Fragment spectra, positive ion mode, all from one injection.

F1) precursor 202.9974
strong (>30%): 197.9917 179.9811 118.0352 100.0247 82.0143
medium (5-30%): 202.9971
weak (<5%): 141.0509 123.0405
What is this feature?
Probably not a sample metabolite as such: magnesium adduct ion, MgC4H7N2O4S+. Confidence 0.50. Retention time: 0.9 min.

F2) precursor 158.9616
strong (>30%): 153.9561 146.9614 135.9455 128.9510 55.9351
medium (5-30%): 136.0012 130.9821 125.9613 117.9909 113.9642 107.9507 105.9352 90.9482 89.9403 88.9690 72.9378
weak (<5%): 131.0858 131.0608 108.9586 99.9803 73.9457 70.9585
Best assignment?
Likely inorganic or metal-containing ion. Confidence 0.80. Retention time: 1.0 min.

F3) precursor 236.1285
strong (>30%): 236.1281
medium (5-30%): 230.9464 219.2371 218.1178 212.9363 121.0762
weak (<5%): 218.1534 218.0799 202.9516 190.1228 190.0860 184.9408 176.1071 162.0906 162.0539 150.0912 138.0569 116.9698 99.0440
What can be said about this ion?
Composition C13H18NO3+; not identified further. This scan alone may not settle the call. Retention time: 1.0 min.

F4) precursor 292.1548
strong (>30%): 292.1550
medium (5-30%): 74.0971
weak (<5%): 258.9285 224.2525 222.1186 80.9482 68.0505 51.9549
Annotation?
Tentative composition C16H22NO4+. This scan alone may not settle the call. Confidence 0.89. Retention time: 1.0 min.
Annotated peaks: 292.1550: precursor; 74.0971: C4H12N+; 68.0505: C4H6N+

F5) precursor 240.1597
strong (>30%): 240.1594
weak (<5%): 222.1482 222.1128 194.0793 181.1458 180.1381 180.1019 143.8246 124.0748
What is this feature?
Tentative composition C13H22NO3+. Retention time: 0.8 min.

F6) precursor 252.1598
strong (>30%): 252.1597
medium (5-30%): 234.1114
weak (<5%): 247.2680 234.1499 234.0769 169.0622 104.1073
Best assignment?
Composition C14H22NO3+; not identified further. This scan alone may not settle the call. Retention time: 0.9 min.

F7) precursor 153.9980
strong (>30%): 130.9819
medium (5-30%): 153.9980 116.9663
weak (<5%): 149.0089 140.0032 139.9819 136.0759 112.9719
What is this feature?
Likely inorganic or metal-containing ion. Confidence 0.80. Retention time: 0.9 min.

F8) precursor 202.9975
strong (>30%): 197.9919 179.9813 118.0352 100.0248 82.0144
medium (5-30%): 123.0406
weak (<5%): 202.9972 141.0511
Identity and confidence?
Probably not a sample metabolite as such: magnesium adduct ion, MgC4H7N2O4S+. Confidence 0.50. Retention time: 0.9 min.

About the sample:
Source given for the study: environmental samples
Mass spectrometer: Q Exactive HF
Study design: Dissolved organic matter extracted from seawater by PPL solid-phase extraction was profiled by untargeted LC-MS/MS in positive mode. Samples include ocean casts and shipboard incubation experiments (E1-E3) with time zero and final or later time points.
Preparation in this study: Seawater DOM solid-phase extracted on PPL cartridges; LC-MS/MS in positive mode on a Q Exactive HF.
Extract: PPL solid-phase extraction
Material: seawater dissolved organic matter
Setting: incubation experiment E3
Method: LC-MS/MS positive mode, Q Exactive HF
Study: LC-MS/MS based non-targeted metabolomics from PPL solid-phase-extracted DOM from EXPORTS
